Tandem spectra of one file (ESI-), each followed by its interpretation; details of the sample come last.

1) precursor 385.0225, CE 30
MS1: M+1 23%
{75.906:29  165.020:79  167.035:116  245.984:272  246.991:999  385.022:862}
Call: Likely formula C15H14O10S ([M-H]-, ion C15H13O10S-). RT = 83 s.
Peaks: 165.020 C8H5O4-; 167.035 C8H7O4-; 245.984 C8H6O7S-•; 246.991 C8H7O7S- loss of C7H6O3; 385.022 C15H13O10S- precursor
Candidates for C15H14O10S [M-H]-, with the chance of each: O=S(=O)(O)OC1Cc2cc(O)cc(O)c2OC1c1cc(O)c(O)c(O)c1, p=0.13; O=S(=O)(O)Oc1c(O)cc(C2Oc3cc(O)cc(O)c3CC2O)cc1O, p=0.07; O=S(=O)(O)OC1Cc2c(O)cc(O)cc2OC1c1cc(O)c(O)c(O)c1 (in silico), p=0.05; none of these, p=0.75

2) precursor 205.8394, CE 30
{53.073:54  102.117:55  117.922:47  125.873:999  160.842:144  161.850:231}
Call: Likely inorganic or metal-containing ion. RT = 83 s

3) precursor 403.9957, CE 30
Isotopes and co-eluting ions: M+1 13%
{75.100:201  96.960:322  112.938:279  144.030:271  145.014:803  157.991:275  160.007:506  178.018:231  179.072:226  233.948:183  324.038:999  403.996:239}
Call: Losses from the precursor: SO3 to 324.038. No formula scored well. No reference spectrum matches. RT = 83 s

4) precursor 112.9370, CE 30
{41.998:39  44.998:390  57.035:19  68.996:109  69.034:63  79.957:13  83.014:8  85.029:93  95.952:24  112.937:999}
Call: No formula scored well. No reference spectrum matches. The spectrum may be mixed. RT = 83 s

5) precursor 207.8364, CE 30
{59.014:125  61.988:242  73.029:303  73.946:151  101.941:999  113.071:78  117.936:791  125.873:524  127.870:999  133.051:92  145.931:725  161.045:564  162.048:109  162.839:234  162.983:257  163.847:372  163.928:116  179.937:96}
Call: Likely inorganic or metal-containing ion. The spectrum may be mixed. RT = 85 s

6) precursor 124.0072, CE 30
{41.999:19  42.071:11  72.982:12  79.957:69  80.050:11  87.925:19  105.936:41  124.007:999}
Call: Ion formula C2H6NO3S-; adduct and structure open. A better scan would help confirm this. RT = 84 s

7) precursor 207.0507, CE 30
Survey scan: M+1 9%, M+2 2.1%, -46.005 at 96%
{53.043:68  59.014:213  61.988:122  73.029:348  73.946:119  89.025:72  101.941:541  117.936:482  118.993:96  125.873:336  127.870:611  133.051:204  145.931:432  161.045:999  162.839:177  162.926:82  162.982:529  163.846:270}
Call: Ion formula C7H11O7-; adduct and structure open. Much of the strong signal is not assigned to this ion. RT = 84 s

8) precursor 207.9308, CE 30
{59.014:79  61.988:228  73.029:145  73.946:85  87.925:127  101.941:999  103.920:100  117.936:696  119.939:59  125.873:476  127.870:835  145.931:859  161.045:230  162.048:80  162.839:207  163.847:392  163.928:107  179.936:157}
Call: Likely inorganic or metal-containing ion. RT = 84 s

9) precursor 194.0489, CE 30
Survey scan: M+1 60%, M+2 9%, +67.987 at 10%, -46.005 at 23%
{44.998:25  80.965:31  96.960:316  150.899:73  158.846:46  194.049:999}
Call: No formula scored well. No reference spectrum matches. RT = 83 s

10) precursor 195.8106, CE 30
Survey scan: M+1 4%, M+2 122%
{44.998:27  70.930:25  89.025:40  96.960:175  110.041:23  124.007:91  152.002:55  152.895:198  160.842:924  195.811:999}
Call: Likely inorganic or metal-containing ion. A better scan would help confirm this. RT = 82 s

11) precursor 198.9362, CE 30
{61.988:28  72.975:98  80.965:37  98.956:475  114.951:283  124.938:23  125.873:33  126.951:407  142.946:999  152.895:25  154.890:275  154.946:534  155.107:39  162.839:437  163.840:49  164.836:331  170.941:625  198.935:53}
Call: Likely inorganic or metal-containing ion. RT = 83 s

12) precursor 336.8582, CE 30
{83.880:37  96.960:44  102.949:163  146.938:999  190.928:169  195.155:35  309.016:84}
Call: Likely inorganic or metal-containing ion. RT = 83 s

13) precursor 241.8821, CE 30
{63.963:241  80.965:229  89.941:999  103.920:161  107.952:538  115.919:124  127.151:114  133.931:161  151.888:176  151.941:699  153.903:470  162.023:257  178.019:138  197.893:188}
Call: Likely inorganic or metal-containing ion. RT = 82 s

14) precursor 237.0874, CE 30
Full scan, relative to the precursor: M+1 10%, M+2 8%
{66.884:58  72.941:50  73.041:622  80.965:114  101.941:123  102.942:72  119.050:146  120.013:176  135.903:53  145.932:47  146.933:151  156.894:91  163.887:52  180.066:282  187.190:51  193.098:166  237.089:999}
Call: Losses from the precursor: CO2 to 193.098. Ranked ion formulas (unconfirmed): C11H13N2O4- (score 0.79, explains 38%). Top candidate: [M-H]- of C11H14N2O4. Under C11H13N2O4-: peaks explained: 193.098 C10H13N2O2-, 180.066 C9H10NO3-, 119.050 C8H7O-, 73.041 C2H5N2O-. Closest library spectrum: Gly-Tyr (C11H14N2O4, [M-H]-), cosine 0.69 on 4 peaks; too weak to name it. RT = 83 s

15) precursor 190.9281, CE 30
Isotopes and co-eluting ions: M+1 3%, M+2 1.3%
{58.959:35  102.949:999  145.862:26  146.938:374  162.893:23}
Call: Likely inorganic or metal-containing ion. RT = 84 s

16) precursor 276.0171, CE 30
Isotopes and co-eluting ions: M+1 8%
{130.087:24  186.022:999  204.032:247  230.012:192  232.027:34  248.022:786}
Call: Ion formula probably C9H10NO7S-. RT = 85 s.
Peaks: 186.022 C7H8NO3S- loss of C2H2O4; 204.032 C7H10NO4S- loss of C2O3; 230.012 C8H8NO5S- loss of CH2O2; 248.022 C8H10NO6S- loss of CO

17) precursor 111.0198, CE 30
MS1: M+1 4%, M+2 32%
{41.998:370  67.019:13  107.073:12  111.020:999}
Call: Likely formula C4H4N2O2 ([M-H]-, ion C4H3N2O2-). RT = 84 s.
Peaks: 41.998 CNO- loss of C3H3NO; 111.020 C4H3N2O2- precursor
Candidates for C4H4N2O2 [M-H]-, with the chance of each: Uracil, O=c1cc[nH]c(=O)[nH]1, p=0.30; none of these, p=0.70

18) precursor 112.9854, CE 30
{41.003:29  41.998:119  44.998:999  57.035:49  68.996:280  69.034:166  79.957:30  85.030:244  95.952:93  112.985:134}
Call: Likely formula C2HF3O2 ([M-H]-, ion C2F3O2-). The spectrum may be mixed. RT = 83 s

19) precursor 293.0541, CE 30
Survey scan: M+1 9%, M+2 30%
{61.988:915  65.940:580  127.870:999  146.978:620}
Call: Likely inorganic or metal-containing ion. RT = 85 s

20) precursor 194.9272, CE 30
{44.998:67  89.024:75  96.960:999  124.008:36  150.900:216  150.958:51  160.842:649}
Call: Likely inorganic or metal-containing ion. The spectrum may be mixed. RT = 84 s

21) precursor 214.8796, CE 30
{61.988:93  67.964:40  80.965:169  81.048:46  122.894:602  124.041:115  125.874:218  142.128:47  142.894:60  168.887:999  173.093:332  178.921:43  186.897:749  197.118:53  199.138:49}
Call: Likely inorganic or metal-containing ion. RT = 85 s

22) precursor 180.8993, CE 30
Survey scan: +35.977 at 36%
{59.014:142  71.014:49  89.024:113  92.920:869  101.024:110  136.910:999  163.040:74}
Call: Likely inorganic or metal-containing ion. RT = 82 s

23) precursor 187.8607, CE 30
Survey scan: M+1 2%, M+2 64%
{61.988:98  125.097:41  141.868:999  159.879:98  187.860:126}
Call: Likely inorganic or metal-containing ion. RT = 82 s

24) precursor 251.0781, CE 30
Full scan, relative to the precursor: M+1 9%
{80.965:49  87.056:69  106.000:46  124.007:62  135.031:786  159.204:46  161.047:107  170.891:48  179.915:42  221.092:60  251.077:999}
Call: Likely formula C10H12N4O4 ([M-H]-, ion C10H11N4O4-). A better scan would help confirm this. RT = 83 s.
Peaks: 87.056 C3H7N2O- loss of C7H4N2O3; 135.031 C5H3N4O- loss of C5H8O3; 161.047 C7H5N4O- loss of C3H6O3; 251.077 C10H11N4O4- precursor
Candidates for C10H12N4O4 [M-H]-, with the chance of each: Deoxyinosine, O=c1[nH]cnc2c1ncn2C1CC(O)C(CO)O1, p=0.43; 1-[4-hydroxy-5-(hydroxymethyl)oxolan-2-yl]-7H-purin-6-one, O=c1c2[nH]cnc2ncn1C1CC(O)C(CO)O1, p=0.05; O=c1[nH]cnc2c1cnn2C1CC(O)C(CO)O1, p=0.04; O=c1[nH]cnc2c1ncn2C1OC(CO)CC1O, p=0.04; none of these, p=0.44

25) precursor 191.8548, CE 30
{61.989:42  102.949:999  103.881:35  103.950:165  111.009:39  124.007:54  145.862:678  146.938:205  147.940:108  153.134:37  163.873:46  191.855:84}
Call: Likely inorganic or metal-containing ion. RT = 83 s

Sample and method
Organism: Mus musculus
Instrument: Thermo Orbitrap Exploris 120
Study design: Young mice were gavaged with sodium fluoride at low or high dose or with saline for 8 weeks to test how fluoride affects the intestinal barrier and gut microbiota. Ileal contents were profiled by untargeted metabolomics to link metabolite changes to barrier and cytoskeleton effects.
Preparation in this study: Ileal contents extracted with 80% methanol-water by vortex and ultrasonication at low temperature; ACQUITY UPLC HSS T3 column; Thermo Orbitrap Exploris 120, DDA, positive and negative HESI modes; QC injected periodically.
Time: 8 weeks
Treatment: saline control (gavage)
Strain: C57BL/6J
Dose: 0 mg/kg
Extract: 80% methanol-water
Material: ileal contents
Dataset: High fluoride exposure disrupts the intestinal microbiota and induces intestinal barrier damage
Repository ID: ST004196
